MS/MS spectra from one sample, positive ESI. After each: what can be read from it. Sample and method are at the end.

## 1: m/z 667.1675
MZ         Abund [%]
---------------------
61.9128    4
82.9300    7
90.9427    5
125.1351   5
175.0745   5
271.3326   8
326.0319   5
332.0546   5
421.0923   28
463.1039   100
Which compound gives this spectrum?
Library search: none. Formula candidates: C33H31O15+ (score 0.35, explains 58%). Retention 341 s.

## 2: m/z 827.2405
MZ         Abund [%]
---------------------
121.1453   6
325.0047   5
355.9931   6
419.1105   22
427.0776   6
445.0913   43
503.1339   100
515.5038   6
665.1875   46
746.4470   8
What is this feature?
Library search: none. No formula scored well. Neutral losses: C6H10O5 to 665.1875, C12H20O10 to 503.1339. Retention 272 s.

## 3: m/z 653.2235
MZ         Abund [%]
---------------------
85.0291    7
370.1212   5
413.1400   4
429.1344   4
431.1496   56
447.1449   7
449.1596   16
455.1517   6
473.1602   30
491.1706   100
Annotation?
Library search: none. Formula candidates: C34H37O13+ (score 0.61, explains 100%). The first would be C34H36O13 as [M+H]+. Under C34H37O13+: assigned ions: 491.1706 C28H27O8+, 473.1602 C28H25O7+, 455.1517 C28H23O6+, 449.1596 C26H25O7+, 447.1449 C26H23O7+, 431.1496 C26H23O6+, 429.1344 C26H21O6+, 85.0291 C4H5O2+. Neutral losses: C6H10O5 to 491.1706, C6H12O6 to 473.1602. Retention 295 s.

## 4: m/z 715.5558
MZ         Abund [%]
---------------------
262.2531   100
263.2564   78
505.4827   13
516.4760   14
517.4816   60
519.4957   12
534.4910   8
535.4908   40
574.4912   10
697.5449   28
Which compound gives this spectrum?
A weak lead: HexCer 34:2;O3, C40H75NO9, [M+H]+. What was isolated is the M+1 isotope of that ion. Retention 445 s.

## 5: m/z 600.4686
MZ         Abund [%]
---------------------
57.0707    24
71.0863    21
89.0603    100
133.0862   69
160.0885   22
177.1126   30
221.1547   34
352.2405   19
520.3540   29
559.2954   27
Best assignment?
[M+NH4]+ of C30H62O10; probably Polidocanol, CCCCCCCCCCCCOCCOCCOCCOCCOCCOCCOCCOCCOCCO or a near isomer. Retention 471 s.
Peaks: 57.0707 = C4H9+; 71.0863 = C5H11+; 89.0603 = C4H9O2+; 133.0862 = C6H13O3+; 160.0885 = C11H12O+•; 177.1126 = C8H17O4+; 221.1547 = C14H21O2+
Chance of each structure for C30H62O10 [M+NH4]+: Polidocanol, CCCCCCCCCCCCOCCOCCOCCOCCOCCOCCOCCOCCOCCO (0.79); not listed (0.21)

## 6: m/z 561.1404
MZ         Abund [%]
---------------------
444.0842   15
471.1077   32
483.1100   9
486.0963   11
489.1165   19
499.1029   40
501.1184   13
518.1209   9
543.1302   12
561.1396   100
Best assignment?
Likely formula C30H24O11 ([M+H]+, ion C30H25O11+). Retention 327 s.
Peaks: 444.0842 = C25H16O8+•; 471.1077 = C27H19O8+ loss of C3H6O3; 483.1100 = C28H19O8+ loss of C2H6O3; 486.0963 = C27H18O9+•; 489.1165 = C27H21O9+ loss of C3H4O2; 499.1029 = C28H19O9+ loss of C2H6O2; 501.1184 = C28H21O9+ loss of C2H4O2; 518.1209 = C28H22O10+•; 543.1302 = C30H23O10+ loss of H2O; 561.1396 = C30H25O11+ precursor

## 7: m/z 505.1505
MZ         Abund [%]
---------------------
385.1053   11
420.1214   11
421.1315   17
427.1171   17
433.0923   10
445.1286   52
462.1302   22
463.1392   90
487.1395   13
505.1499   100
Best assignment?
Best ion formula, uncertain: C28H25O9+. Retention 389 s.
Peaks: 420.1214 = C24H20O7+•; 427.1171 = C26H19O6+ loss of C2H6O3; 433.0923 = C24H17O8+ loss of C4H8O; 445.1286 = C26H21O7+ loss of C2H4O2; 462.1302 = C26H22O8+•; 463.1392 = C26H23O8+ loss of C2H2O; 487.1395 = C28H23O8+ loss of H2O; 505.1499 = C28H25O9+ precursor

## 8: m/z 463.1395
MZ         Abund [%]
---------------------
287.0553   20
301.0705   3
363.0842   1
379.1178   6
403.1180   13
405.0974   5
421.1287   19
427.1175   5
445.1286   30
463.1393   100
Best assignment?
Likely formula C26H22O8 ([M+H]+, ion C26H23O8+). Retention 293 s.
Peaks: 287.0553 = C15H11O6+; 301.0705 = C16H13O6+; 379.1178 = C22H19O6+ loss of C4H4O2; 403.1180 = C24H19O6+ loss of C2H4O2; 405.0974 = C23H17O7+ loss of C3H6O; 421.1287 = C24H21O7+ loss of C2H2O; 427.1175 = C26H19O6+ loss of 2 H2O; 445.1286 = C26H21O7+ loss of H2O; 463.1393 = C26H23O8+ precursor
Chance of each structure for C26H22O8 [M+H]+: CC(=O)c1c(C)c(-c2c(C)c(C(C)=O)c(O)c3c(O)cc(O)cc23)c2cc(O)cc(O)c2c1O (0.10); not listed (0.90)

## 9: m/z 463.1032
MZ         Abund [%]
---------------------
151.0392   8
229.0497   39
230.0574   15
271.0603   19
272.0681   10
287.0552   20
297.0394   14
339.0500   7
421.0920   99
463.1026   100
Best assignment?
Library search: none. Formula candidates: C25H19O9+ (score 0.80, explains 96%); C20H24NaO9S+ (score 0.12, explains 97%). Under C25H19O9+: fragments: 421.0920 C23H17O8+, 339.0500 C18H11O7+, 297.0394 C16H9O6+, 287.0552 C15H11O6+, 271.0603 C15H11O5+, 229.0497 C13H9O4+, 151.0392 C8H7O3+. Neutral losses: C2H2O to 421.0920. Retention 312 s.

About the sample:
Organism: Phlox paniculata
Mass spectrometer: Orbitrap Fusion
Material: flower
Setting: botanical garden, adult live plants
Dataset: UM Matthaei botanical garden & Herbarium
Tags: Plant peptides
